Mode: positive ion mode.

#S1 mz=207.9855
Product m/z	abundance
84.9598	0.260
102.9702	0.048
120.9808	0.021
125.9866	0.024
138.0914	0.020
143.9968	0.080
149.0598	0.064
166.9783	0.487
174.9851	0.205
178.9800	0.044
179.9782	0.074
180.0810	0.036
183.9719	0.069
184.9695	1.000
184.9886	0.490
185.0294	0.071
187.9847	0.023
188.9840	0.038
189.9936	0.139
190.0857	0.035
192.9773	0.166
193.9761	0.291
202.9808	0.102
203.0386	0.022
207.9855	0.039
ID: Likely inorganic or metal-containing ion. Confidence 0.65. Eluted at 33 s.

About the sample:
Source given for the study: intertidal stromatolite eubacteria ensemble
Instrument: Q Exactive
Study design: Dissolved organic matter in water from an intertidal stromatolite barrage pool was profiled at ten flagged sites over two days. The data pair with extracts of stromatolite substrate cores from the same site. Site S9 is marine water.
Site: S9
Setting: marine water
Material: pool water (dissolved organic matter)
Method: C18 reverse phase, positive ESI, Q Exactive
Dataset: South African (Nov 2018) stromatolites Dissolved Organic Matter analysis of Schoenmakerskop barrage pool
